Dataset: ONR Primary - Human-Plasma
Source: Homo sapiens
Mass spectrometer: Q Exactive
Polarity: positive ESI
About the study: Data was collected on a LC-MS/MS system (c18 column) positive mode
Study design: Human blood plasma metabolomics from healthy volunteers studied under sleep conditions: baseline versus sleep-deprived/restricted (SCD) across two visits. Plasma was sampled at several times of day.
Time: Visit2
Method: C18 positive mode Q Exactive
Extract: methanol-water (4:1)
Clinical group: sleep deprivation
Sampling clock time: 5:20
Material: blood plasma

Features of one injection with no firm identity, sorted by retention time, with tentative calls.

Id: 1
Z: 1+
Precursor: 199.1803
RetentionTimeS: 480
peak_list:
  74.0966: 80.81  # C4H12N+
  80.9479: 7.91
  91.0543: 47.68  # C7H7+
  100.0755: 32.32  # C5H10NO+ loss of C6H13N
  116.9615: 7.88
  117.9594: 100.00
  133.9743: 7.87
  135.9705: 36.28
  158.1538: 27.44  # C9H20NO+ loss of C2H3N
  199.1796: 19.04  # C11H23N2O+ precursor
-> C11H23N2O+; most likely C11H22N2O as [M+H]+. No structure assigned. Likely class: Organic carbonic acids and derivatives. Estimated probability 0.94.
Structure candidates for C11H22N2O [M+H]+, most likely first: 3-cyclohexyl-1,1-diethylurea, CCN(CC)C(=O)NC1CCCCC1 38% | none of these 62%

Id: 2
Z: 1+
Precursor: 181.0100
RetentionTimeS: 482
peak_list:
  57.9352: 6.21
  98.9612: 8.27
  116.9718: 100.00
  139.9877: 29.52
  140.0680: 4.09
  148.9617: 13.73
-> Likely inorganic or metal-containing ion. Estimated probability 0.80.

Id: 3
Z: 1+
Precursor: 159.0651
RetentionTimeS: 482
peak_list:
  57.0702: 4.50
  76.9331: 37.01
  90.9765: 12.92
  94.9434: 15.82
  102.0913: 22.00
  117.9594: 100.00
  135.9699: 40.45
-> Likely inorganic or metal-containing ion. Estimated probability 0.80.

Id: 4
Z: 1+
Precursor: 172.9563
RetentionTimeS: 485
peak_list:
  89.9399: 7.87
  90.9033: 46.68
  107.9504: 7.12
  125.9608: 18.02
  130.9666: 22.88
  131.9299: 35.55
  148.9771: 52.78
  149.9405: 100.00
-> Likely inorganic or metal-containing ion. Estimated probability 0.80.

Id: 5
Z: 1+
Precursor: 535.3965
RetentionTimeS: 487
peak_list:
  100.8772: 4.49
  167.1670: 4.76
  283.1880: 61.96  # C14H28NaO4+
  339.2501: 100.00  # C18H36NaO4+
  392.3776: 6.04
  461.9269: 5.86
  535.3960: 37.92  # C30H56NaO6+ precursor
-> Tentative composition C30H56NaO6+. Estimated probability 0.50.

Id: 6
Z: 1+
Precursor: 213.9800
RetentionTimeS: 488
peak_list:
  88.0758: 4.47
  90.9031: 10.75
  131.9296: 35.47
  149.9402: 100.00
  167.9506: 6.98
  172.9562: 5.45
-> Likely inorganic or metal-containing ion. Estimated probability 0.80.

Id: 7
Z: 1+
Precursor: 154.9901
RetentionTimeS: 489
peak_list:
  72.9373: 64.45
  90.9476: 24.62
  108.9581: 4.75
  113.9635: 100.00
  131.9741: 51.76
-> Likely inorganic or metal-containing ion. Estimated probability 0.80.

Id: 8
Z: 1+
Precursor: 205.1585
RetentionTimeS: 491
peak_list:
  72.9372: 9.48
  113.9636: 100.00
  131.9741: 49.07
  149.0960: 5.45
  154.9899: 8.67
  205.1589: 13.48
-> Tentative composition C14H21O+. This ion alone may not settle the call. Much of the strong signal is not assigned to this ion.

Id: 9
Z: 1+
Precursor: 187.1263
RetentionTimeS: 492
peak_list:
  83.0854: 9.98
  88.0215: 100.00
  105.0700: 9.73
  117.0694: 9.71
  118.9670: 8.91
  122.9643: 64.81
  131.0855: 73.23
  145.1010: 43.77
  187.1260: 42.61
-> Tentative composition C9H19N2S+. This scan alone may not settle the call.

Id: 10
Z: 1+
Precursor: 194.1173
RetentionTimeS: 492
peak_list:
  58.0655: 19.07  # C3H8N+
  111.9682: 12.34
  111.9843: 2.81
  112.9665: 6.49
  129.9792: 6.04
  130.9662: 4.17
  135.0439: 62.79  # C8H7O2+ loss of C3H9N
  136.0472: 2.64
  148.9770: 9.31
  194.1172: 100.00  # C11H16NO2+ precursor
-> Tentatively (4-carboxyphenyl)methyl-trimethylazanium, C[N+](C)(C)Cc1ccc(C(=O)O)cc1 (C11H16NO2, [M]+). Estimated probability 0.53.
Structure candidates for C11H16NO2 [M]+, most likely first: (4-carboxyphenyl)methyl-trimethylazanium, C[N+](C)(C)Cc1ccc(C(=O)O)cc1 53% | none of these 47%

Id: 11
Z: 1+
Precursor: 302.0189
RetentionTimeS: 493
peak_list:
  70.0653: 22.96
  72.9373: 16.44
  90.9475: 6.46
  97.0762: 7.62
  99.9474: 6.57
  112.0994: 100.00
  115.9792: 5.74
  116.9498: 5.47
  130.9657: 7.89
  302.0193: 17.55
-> Low-mass fragments fit 97.0762 C5H9N2+, 70.0653 C4H8N+. Commonly read as 70.0653 (proline immonium), though other structures fit.

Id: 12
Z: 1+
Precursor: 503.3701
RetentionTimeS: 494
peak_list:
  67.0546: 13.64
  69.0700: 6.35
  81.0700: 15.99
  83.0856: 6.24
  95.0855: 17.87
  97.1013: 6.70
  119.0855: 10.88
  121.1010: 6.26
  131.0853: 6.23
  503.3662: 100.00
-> Low-mass fragments fit 131.0853 C10H11+, 121.1010 C9H13+, 119.0855 C9H11+, 97.1013 C7H13+, 95.0855 C7H11+, 83.0856 C6H11+, 81.0700 C6H9+, 69.0700 C5H9+, 67.0546 C5H7+. Ranked ion formulas (unconfirmed): C26H51N2O7+ 0.09. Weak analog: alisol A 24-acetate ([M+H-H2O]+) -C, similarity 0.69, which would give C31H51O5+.

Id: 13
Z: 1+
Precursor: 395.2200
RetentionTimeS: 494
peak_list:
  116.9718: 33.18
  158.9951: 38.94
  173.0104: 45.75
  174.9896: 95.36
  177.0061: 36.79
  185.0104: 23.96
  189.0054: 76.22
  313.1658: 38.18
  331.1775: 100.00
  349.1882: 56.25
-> Unassigned.

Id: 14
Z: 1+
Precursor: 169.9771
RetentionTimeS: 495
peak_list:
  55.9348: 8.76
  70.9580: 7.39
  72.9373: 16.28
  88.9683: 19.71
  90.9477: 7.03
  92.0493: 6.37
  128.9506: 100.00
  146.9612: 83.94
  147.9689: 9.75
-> Likely inorganic or metal-containing ion. Estimated probability 0.80.

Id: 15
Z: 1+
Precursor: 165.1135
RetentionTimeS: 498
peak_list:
  81.0698: 12.10  # C6H9+ loss of C2H4N4
  83.0604: 54.44  # C4H7N2+ loss of C4H6N2
  107.0602: 41.33  # C6H7N2+ loss of C2H6N2
  115.9640: 28.59
  116.9720: 11.63
  124.0868: 90.33  # C6H10N3+ loss of C2H3N
  125.0819: 7.59  # C5H9N4+ loss of C3H4
  142.9666: 100.00
  148.0867: 80.66  # C8H10N3+ loss of NH3
  165.1135: 77.34  # C8H13N4+ precursor
-> Tentative composition C8H13N4+. Estimated probability 0.80.
